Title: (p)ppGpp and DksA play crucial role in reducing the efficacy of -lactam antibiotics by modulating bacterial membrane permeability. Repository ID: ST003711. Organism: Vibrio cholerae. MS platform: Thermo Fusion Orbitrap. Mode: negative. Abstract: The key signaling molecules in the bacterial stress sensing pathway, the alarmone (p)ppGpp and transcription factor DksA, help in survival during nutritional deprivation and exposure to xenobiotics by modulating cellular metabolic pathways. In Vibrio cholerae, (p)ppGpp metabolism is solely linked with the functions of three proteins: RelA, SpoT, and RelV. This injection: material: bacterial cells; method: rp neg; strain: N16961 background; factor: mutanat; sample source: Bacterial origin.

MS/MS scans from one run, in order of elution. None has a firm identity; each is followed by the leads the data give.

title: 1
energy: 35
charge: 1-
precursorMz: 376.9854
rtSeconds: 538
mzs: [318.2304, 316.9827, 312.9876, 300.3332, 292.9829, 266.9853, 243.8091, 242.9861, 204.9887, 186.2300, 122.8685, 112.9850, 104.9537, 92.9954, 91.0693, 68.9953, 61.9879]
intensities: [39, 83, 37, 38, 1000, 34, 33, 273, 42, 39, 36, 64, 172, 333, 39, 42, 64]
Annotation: Likely inorganic or metal-containing ion. Confidence 0.80.

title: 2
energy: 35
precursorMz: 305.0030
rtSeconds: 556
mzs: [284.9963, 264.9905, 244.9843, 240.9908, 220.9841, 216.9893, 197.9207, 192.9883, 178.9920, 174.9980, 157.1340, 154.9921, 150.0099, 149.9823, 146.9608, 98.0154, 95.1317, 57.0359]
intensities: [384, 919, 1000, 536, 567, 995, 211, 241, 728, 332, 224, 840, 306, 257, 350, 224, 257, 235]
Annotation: Neutral losses: HF to 284.9963. No formula scored well. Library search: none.

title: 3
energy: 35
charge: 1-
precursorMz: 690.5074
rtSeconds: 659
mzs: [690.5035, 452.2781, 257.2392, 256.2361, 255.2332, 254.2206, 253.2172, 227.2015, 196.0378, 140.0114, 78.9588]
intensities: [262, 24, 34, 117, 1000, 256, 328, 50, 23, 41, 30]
label: ["precursor", null, null, null, "C16H31O2-", null, "C16H29O2-", "C14H27O2-", null, "C2H7NO4P-", null]
Annotation: Likely the lipid PE 32:0 (C37H74NO8P, [M-H]-). Confidence 0.83. The spectrum may be mixed.

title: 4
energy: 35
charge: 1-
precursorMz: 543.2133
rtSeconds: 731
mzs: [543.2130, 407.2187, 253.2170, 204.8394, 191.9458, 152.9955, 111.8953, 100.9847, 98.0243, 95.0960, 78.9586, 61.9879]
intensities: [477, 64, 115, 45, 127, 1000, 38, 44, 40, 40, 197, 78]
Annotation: Candidate ion formulas, none certain: C23H37N4O7P2- (score 0.31, explains 78%). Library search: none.
